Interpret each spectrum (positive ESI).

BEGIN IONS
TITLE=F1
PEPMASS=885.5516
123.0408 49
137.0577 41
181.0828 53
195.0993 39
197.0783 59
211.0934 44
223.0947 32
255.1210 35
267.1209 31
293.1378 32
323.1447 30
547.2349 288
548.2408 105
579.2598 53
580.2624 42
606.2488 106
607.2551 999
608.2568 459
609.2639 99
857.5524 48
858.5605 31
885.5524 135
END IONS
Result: C55H73N4O6+; most likely C55H72N4O6 as [M+H]+. No structure assigned. Likely class: Tetrapyrroles and derivatives. Retention time: 9.7 min.
Structure candidates for C55H72N4O6 [M+H]+, most likely first: C=CC1=C(C)C2=NC1=CC1=NC(=C(CC)C1=CO)C=c1[nH]c3c(c1C)C(=O)C(C(=O)OC)C=3C1=NC(=C2)C(C)C1CCC(=O)OCC=C(C)CCCC(C)CCCC(C)CCCC(C)C 30%; C=CC1=C(C)C2=NC1=CC1=NC(=CC3=NC4=C(C5=NC(=C2)C(C)C5CCC(=O)OCC=C(C)CCCC(C)CCCC(C)CCCC(C)C)C(O)(C(=O)OC)C(=O)C4=C3C)C(CC)=C1C 7%; C=CC1=C2C=C3N=C(C=c4[nH]c5c(c4C)C(=O)C(C(=O)OC)C=5C4=NC(=CC(=N2)C1=CO)C(C)C4CCC(=O)OCC=C(C)CCCC(C)CCCC(C)CCCC(C)C)C(CC)=C3C 4%; not listed 59%
Peak assignments: 547.2349 = C33H31N4O4+; 579.2598 = C34H35N4O5+; 607.2551 = C35H35N4O6+; 885.5524 = C55H73N4O6+ (precursor)

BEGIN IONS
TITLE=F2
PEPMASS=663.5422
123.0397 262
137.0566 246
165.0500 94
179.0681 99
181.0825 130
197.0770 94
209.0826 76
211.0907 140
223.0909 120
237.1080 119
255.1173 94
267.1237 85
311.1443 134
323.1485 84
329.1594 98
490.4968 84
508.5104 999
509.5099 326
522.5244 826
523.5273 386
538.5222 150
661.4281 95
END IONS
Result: Tentatively the lipid PE-Cer 34:0;O2 (C36H75N2O6P, [M+H]+). Retention time: 8.3 min.
Peak assignments: 490.4968 = C33H64NO+ (loss of C3H12NO5P); 508.5104 = C33H66NO2+ (loss of C3H10NO4P); 522.5244 = C34H68NO2+ (loss of C2H8NO4P); 538.5222 = C34H68NO3+ (loss of C2H8NO3P)

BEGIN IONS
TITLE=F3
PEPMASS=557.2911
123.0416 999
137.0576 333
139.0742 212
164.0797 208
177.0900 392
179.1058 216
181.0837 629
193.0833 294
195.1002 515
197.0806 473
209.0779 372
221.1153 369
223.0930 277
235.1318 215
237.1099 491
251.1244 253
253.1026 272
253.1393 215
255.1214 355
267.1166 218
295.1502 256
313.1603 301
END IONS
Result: Candidate ion formulas, none certain: C26H46NaO11+ (score 0.11, explains 100%). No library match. Retention time: 9.7 min.

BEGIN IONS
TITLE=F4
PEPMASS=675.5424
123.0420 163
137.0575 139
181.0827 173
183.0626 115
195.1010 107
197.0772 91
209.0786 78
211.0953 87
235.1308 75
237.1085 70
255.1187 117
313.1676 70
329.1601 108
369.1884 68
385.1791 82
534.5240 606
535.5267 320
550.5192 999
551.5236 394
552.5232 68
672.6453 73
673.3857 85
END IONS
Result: Likely the lipid PE-Cer 35:1;O2 (C37H75N2O6P, [M+H]+). Retention time: 8.8 min.
Peak assignments: 329.1601 = C15H26N2O4P+; 534.5240 = C35H68NO2+ (loss of C2H8NO4P); 550.5192 = C35H68NO3+ (loss of C2H8NO3P)

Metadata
Instrument: maXis
Run type: blank
Method: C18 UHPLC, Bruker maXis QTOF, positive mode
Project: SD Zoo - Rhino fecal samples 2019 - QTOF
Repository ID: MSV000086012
